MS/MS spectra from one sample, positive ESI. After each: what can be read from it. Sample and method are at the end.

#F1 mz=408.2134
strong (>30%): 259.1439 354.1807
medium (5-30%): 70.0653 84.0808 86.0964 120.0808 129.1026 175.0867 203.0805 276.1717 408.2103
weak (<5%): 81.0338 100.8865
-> Small ions: 129.1026 C6H13N2O+, 120.0808 C8H10N+, 86.0964 C5H12N+, 84.0808 C5H10N+, 70.0653 C4H8N+. Commonly read as 84.0808 (lysine or pipecolate immonium), 70.0653 (proline immonium), though other structures fit. Tentative formulas, best first: C21H26N7O2+ (95% of fragment height). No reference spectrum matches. Retention 0.7 min.

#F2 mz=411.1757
strong (>30%): 116.0702 [C5H10NO2+] 250.1074 [C13H16NO4+ (C6H11NO4 lost)] 357.1447 [C19H21N2O5+ (3 H2O lost)] 375.1554 [C19H23N2O6+ (2 H2O lost)]
medium (5-30%): 70.0653 [C4H8N+] 84.0808 [C5H10N+] 114.0551 [C5H8NO2+] 136.0754 [C8H10NO+] 148.0752 [C9H10NO+] 187.0747 [C12H11O2+] 214.0859 [C13H12NO2+ (C6H15NO6 lost)] 251.1020 [C12H15N2O4+ (C7H12O4 lost)] 268.1183 [C13H18NO5+ (C6H9NO3 lost)] 393.1659 [C19H25N2O7+ (H2O lost)]
-> Best ion formula, uncertain: C19H27N2O8+. Retention 0.6 min.
Ranked candidates for C19H26N2O8 [M+H]+: O=C(O)C1CCCN1C(=O)C(Cc1ccc(O)cc1)NCC1(O)OCC(O)C1O (in silico): 15%; something else: 85%

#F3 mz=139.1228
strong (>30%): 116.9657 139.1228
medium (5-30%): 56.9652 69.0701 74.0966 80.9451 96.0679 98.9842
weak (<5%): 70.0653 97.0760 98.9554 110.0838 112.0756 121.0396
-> Composition C8H15N2+; not identified further. Another ion of the same compound would help confirm this. Retention 0.8 min.

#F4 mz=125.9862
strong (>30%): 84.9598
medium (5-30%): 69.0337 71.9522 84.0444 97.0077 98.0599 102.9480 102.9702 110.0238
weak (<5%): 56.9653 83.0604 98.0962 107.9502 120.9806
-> Probably not a sample metabolite as such: calcium adduct ion, CaC3H4NO2+. Retention 0.9 min.

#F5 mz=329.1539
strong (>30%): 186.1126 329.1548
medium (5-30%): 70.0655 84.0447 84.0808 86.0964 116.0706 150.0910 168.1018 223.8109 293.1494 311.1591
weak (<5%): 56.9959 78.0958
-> Small ions: 116.0706 C5H10NO2+, 86.0964 C5H12N+, 84.0808 C5H10N+, 84.0447 C4H6NO+, 70.0655 C4H8N+. Commonly read as 86.0964 (leucine or isoleucine immonium), 84.0808 (lysine or pipecolate immonium), 70.0655 (proline immonium), though other structures fit. Tentative formulas, best first: C11H25N2O9+ (63% of fragment height). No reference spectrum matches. Retention 0.7 min.

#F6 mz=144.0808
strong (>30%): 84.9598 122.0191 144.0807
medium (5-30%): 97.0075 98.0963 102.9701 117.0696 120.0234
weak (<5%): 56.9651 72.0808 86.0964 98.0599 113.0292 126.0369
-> Neutral losses: HCN to 117.0696. Small ions: 117.0696 C9H9+. No confident formula. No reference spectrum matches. Retention 0.9 min.

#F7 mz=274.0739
strong (>30%): 133.0316 [C5H9O2S+ (C6H7NO3 lost)]
medium (5-30%): 61.0110 [C2H5S+] 70.0655 [C4H8N+] 84.0810 [C5H10N+ (C6H6O5S lost)] 86.0965 [C5H12N+ (C6H4O5S lost)] 87.0266 [C4H7S+ (C7H9NO5 lost)] 114.0914 [C6H12NO+ (C5H4O4S lost)] 128.1069 [C7H14NO+ (C4H2O4S lost)] 129.1027 154.8561 157.0434 164.0709 [C9H10NO2+ (C2H6O3S lost)] 172.9940 190.9601
-> Best ion formula, uncertain: C11H16NO5S+. A better scan would help confirm this. Retention 0.8 min.

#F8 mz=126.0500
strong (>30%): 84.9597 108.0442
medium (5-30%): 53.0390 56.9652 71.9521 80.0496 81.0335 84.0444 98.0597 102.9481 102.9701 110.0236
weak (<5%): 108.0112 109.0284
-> Small ions: 53.0390 C4H5+. No confident formula. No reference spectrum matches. Retention 0.7 min.

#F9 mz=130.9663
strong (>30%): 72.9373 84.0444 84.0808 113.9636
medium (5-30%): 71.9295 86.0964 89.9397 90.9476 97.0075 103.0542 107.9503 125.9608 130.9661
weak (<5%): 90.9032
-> Reads as inorganic or metal-containing ion. Retention 0.7 min.

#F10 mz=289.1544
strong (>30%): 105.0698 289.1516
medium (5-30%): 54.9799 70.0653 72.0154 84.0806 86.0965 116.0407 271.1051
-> Tentative formulas, best first: C16H21N2O3+ (66% of fragment height). Top candidate: [M+H]+ of C16H20N2O3. Assuming C16H21N2O3+: fragments: 105.0698 C8H9+, 86.0965 C5H12N+, 84.0806 C5H10N+, 70.0653 C4H8N+. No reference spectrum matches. Retention 0.8 min.

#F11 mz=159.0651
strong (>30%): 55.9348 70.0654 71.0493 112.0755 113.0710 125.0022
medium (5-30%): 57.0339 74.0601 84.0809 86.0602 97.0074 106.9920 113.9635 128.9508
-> Small ions: 113.0710 C5H9N2O+, 86.0602 C4H8NO+, 71.0493 C4H7O+, 57.0339 C3H5O+. No confident formula. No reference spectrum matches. Retention 0.6 min.

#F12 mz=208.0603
strong (>30%): 162.0549 [C9H8NO2+ (CH2O2 lost)]
medium (5-30%): 84.0807 101.0601 108.0808 [C7H10N+ (C3O4 lost)] 120.0811 [C8H10N+ (C2O4 lost)] 137.0722 149.0607 162.0915
weak (<5%): 87.9797 108.0530 121.0648 [C8H9O+ (C2HNO3 lost)] 166.1087 171.1525 179.9938
-> C10H10NO4+; most likely C10H9NO4 as [M+H]+. No structure assigned. Retention 0.7 min.

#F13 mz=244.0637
strong (>30%): 133.0317 [C5H9O2S+ (C5H5NO2 lost)]
medium (5-30%): 61.0111 [C2H5S+ (C8H9NO4 lost)] 70.0656 [C4H8N+ (C6H6O4S lost)] 84.0445 [C4H6NO+ (C6H8O3S lost)] 84.0811 [C5H10N+ (C5H4O4S lost)] 86.0966 87.0260 [C4H7S+ (C6H7NO4 lost)] 130.0497 [C5H8NO3+ (C5H6OS lost)] 198.1123
weak (<5%): 72.0810 [C4H10N+ (C6H4O4S lost)] 97.0284 129.1018 146.8943 162.8734
-> C10H14NO4S+; most likely C10H13NO4S as [M+H]+. No structure assigned. A better scan would help confirm this. Retention 0.9 min.

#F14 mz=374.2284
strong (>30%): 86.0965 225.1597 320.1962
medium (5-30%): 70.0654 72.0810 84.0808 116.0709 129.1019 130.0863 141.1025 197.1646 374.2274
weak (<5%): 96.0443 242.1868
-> Neutral losses: 3 H2O to 320.1962. Small ions: 141.1025 C7H13N2O+, 130.0863 C6H12NO2+, 129.1019 C6H13N2O+, 116.0709 C5H10NO2+, 86.0965 C5H12N+, 84.0808 C5H10N+, 72.0810 C4H10N+, 70.0654 C4H8N+. Commonly read as 86.0965 (leucine or isoleucine immonium), 84.0808 (lysine or pipecolate immonium), 70.0654 (proline immonium), though other structures fit. Tentative formulas, best first: C17H32N3O6+ (94% of fragment height). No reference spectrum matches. Retention 0.6 min.

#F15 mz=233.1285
strong (>30%): 74.0602 [C3H8NO+ (C10H9NO lost)] 86.0964 [C5H12N+ (C8H5NO2 lost)] 215.1179 [C13H15N2O+ (H2O lost)] 233.1288 [precursor]
medium (5-30%): 56.0499 [C3H6N+ (C10H11NO2 lost)] 72.0809 [C4H10N+ (C9H7NO2 lost)] 81.0529 84.0806 [C5H10N+ (C8H7NO2 lost)] 87.0998 132.1014 133.0759 [C8H9N2+ (C5H8O2 lost)] 171.0910 [C11H11N2+ (C2H6O2 lost)] 174.0902 [C11H12NO+ (C2H5NO lost)] 186.1135
-> Best ion formula, uncertain: C13H17N2O2+. A better scan would help confirm this. Retention 0.7 min.

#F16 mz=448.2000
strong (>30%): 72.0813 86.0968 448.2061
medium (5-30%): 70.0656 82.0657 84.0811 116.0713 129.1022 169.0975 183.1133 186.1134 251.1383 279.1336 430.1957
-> Small ions: 129.1022 C6H13N2O+, 86.0968 C5H12N+, 84.0811 C5H10N+, 82.0657 C5H8N+, 72.0813 C4H10N+, 70.0656 C4H8N+. Commonly read as 86.0968 (leucine or isoleucine immonium), 84.0811 (lysine or pipecolate immonium), 70.0656 (proline immonium), though other structures fit. No confident formula. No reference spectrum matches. Retention 0.6 min.

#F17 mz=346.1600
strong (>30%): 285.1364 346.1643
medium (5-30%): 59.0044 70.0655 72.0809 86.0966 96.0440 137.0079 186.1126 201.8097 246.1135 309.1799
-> Small ions: 86.0966 C5H12N+, 72.0809 C4H10N+, 70.0655 C4H8N+. Commonly read as 86.0966 (leucine or isoleucine immonium), 70.0655 (proline immonium), though other structures fit. No confident formula. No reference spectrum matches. Retention 0.8 min.

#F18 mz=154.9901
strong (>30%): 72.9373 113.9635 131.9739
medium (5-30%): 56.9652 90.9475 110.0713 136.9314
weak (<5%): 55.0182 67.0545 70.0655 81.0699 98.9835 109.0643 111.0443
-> Reads as inorganic or metal-containing ion. Retention 0.7 min.

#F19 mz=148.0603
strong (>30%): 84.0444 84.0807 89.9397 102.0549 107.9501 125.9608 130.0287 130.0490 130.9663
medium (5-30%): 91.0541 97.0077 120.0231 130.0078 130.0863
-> Likely glutamic acid, NC(CCC(=O)O)C(=O)O (C5H9NO4, [M+H]+). Retention 0.8 min.

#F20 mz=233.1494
strong (>30%): 74.0602 [C3H8NO+ (C7H13NO3 lost)]
medium (5-30%): 56.0499 [C3H6N+ (C7H15NO4 lost)] 86.0964 [C5H12N+ (C5H9NO4 lost)] 132.0807 [C9H10N+ (CH11NO4 lost)] 132.1017 [C6H14NO2+ (C4H7NO2 lost)] 187.1439 [C9H19N2O2+ (CH2O2 lost)] 233.1497 [precursor]
weak (<5%): 58.0655 72.0810 84.0444 84.0808 101.0707 [C4H9N2O+ (C6H12O3 lost)] 169.1334 215.1390
-> C10H21N2O4+; most likely C10H20N2O4 as [M+H]+. No structure assigned. Likely class: Carboxylic acids and derivatives. Retention 0.6 min.
Ranked candidates for C10H20N2O4 [M+H]+: Threonylleucine, CC(C)CC(NC(=O)C(N)C(C)O)C(=O)O: 30%; Thr-Ile, CCC(C)C(NC(=O)C(N)C(C)O)C(=O)O: 10%; something else: 60%

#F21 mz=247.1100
strong (>30%): 86.0964 [C5H12N+ (C5H7NO3S lost)] 104.0527 [C4H10NS+ (C6H9NO3 lost)] 116.0705 [C5H10NO2+ (C5H9NOS lost)] 200.1277 [C10H18NO3+ (HNS lost)]
medium (5-30%): 56.0499 [C3H6N+ (C7H13NO3S lost)] 70.0654 [C4H8N+ (C6H11NO3S lost)] 72.0810 [C4H10N+ (C6H9NO3S lost)] 84.0808 [C5H10N+ (C5H9NO3S lost)] 88.0393 [C3H6NO2+ (C7H13NOS lost)] 132.1019 [C6H14NO2+ (C4H5NOS lost)] 166.0858 [C9H12NO2+ (CH7NOS lost)] 199.1074 [C9H15N2O3+ (CH4S lost)] 228.1226 247.1094 [precursor]
-> Likely Methionylproline, CSCCC(N)C(=O)N1CCCC1C(=O)O or a close isomer (C10H18N2O3S, [M+H]+). Likely class: Carboxylic acids and derivatives. Retention 0.6 min.
Ranked candidates for C10H18N2O3S [M+H]+: Methionylproline, CSCCC(N)C(=O)N1CCCC1C(=O)O: 75%; something else: 25%

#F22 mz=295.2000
strong (>30%): 206.1175 [C12H16NO2+ (C4H11NO lost)] 295.2012 [precursor]
medium (5-30%): 70.0654 [C4H8N+] 72.0811 [C4H10N+] 84.0808 [C5H10N+] 107.0491 [C7H7O+ (C9H20N2O2 lost)] 120.0803 [C8H10N+ (C8H17NO3 lost)] 124.0754 [C7H10NO+ (C9H17NO2 lost)] 152.0714 [C8H10NO2+ (C8H17NO lost)]
weak (<5%): 86.0968 [C5H12N+] 145.0723 149.0593 [C9H9O2+ (C7H18N2O lost)] 150.0780 281.0453
-> C16H27N2O3+; most likely C16H26N2O3 as [M+H]+. No structure assigned. Retention 0.8 min.

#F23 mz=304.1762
strong (>30%): 217.1333 [C13H17N2O+ (C2H5N3O lost)] 245.1280 [C14H17N2O2+ (CH5N3 lost)] 304.1758 [precursor]
medium (5-30%): 98.0599 [C5H8NO+] 120.0805 [C8H10N+ (C7H12N4O2 lost)] 200.1068 [C13H14NO+ (C2H8N4O lost)] 244.1445 [C14H18N3O+ (CH4N2O lost)] 246.1319 287.1497 [C15H19N4O2+ (NH3 lost)]
weak (<5%): 60.0559 70.0652 84.0806 175.0867 [C10H11N2O+ (C5H11N3O lost)] 216.1487
-> Likely N=C(N)NCCCC1NC(=O)C(Cc2ccccc2)NC1=O or a close isomer (C15H21N5O2, [M+H]+). Likely class: Carboxylic acids and derivatives. Retention 0.7 min.
Ranked candidates for C15H21N5O2 [M+H]+: N=C(N)NCCCC1NC(=O)C(Cc2ccccc2)NC1=O: 76%; something else: 24%

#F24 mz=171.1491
strong (>30%): 72.0445 [C3H6NO+ (C6H13N lost)] 86.0964 [C5H12N+ (C4H7NO lost)] 89.0709 [C3H9N2O+ (C6H10 lost)] 130.9661 148.9773 171.1487 [precursor]
medium (5-30%): 70.0653 [C4H8N+ (C5H11NO lost)] 72.0809 [C4H10N+ (C5H9NO lost)] 83.0856 [C6H11+ (C3H8N2O lost)] 84.0445 [C4H6NO+ (C5H13N lost)] 110.0600 124.0759 126.0912 [C7H12NO+ (C2H7N lost)] 152.0707
-> C9H19N2O+; most likely C9H18N2O as [M+H]+. No structure assigned. A better scan would help confirm this. Retention 0.7 min.

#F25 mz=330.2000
strong (>30%): 70.0654 [C4H8N+] 217.1180 [C9H17N2O4+ (C6H11NO lost)]
medium (5-30%): 51.8969 72.0810 [C4H10N+] 78.9779 84.0809 [C5H10N+] 86.0967 [C5H12N+] 116.0708 [C5H10NO2+] 154.0868 [C8H12NO2+ (C7H16N2O3 lost)] 234.2873 319.6843 330.2017 [precursor]
-> [M+H]+ of C15H27N3O5; a weak lead is Ile-Pro-Thr, CCC(C)C(N)C(=O)N1CCCC1C(=O)NC(C(=O)O)C(C)O or something close to it. Likely class: Carboxylic acids and derivatives. Retention 0.9 min.
Ranked candidates for C15H27N3O5 [M+H]+: Ile-Pro-Thr, CCC(C)C(N)C(=O)N1CCCC1C(=O)NC(C(=O)O)C(C)O: 60%; Leu-Pro-Thr, CC(C)CC(N)C(=O)N1CCCC1C(=O)NC(C(=O)O)C(C)O: 12%; something else: 28%

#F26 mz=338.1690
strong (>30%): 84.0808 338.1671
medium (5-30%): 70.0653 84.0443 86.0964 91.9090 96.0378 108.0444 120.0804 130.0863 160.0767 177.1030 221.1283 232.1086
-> Small ions: 130.0863 C6H12NO2+, 120.0804 C8H10N+, 108.0444 C6H6NO+, 86.0964 C5H12N+, 84.0808 C5H10N+, 84.0443 C4H6NO+, 70.0653 C4H8N+. Commonly read as 120.0804 (phenylalanine immonium), 86.0964 (leucine or isoleucine immonium), 84.0808 (lysine or pipecolate immonium), though other structures fit. No confident formula. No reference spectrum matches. Retention 0.6 min.

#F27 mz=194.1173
strong (>30%): 135.0439 [C8H7O2+ (C3H9N lost)] 194.1173 [precursor]
medium (5-30%): 58.0655 [C3H8N+ (C8H8O2 lost)] 188.9244
weak (<5%): 84.0808 [C5H10N+ (C6H6O2 lost)] 107.0488 [C7H7O+ (C4H9NO lost)] 125.0708 133.0282 136.0474 148.0757 [C9H10NO+ (C2H6O lost)] 166.0704 166.0859 170.9146 183.1910
-> [M]+ of C11H16NO2; a weak lead is (4-carboxyphenyl)methyl-trimethylazanium, C[N+](C)(C)Cc1ccc(C(=O)O)cc1 or something close to it. Retention 0.6 min.
Ranked candidates for C11H16NO2 [M]+: (4-carboxyphenyl)methyl-trimethylazanium, C[N+](C)(C)Cc1ccc(C(=O)O)cc1: 48%; (3-carboxyphenyl)methyl-trimethylazanium, C[N+](C)(C)Cc1cccc(C(=O)O)c1: 6%; something else: 46%

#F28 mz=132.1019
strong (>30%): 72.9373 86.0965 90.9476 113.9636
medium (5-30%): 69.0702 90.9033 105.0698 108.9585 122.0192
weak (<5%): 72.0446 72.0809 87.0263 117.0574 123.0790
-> C6H14NO2+; most likely C6H13NO2 as [M+H]+. No structure assigned. Much of the strong signal is not assigned to this ion. Retention 0.9 min.

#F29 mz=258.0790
strong (>30%): 133.0316 [C5H9O2S+ (C6H7NO2 lost)] 197.1280 198.1123 [C10H16NO3+ (COS lost)]
medium (5-30%): 61.0110 [C2H5S+ (C9H11NO4 lost)] 70.0654 [C4H8N+ (C7H8O4S lost)] 84.0807 [C5H10N+ (C6H6O4S lost)] 87.0263 [C4H7S+ (C7H9NO4 lost)] 100.0756 [C5H10NO+ (C6H6O3S lost)] 116.0704 [C5H10NO2+ (C6H6O2S lost)] 142.0972 160.1075 199.1156 258.0807 [precursor]
weak (<5%): 86.0965
-> Best ion formula, uncertain: C11H16NO4S+. The call may need more than this one scan. Retention 0.6 min.

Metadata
Source: Mus musculus
Instrument: Q Exactive
Method: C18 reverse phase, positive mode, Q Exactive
Material: stool
Latitude and longitude as deposited: 42.06 N, 87.67 W
Extract: methanol-water (1:1)
Strain: C57BL/6N
Time: pre sleep deprivation
Sleep: sleep deprivation
Treatment: MV
Data set: ONR Primary - Stool
MassIVE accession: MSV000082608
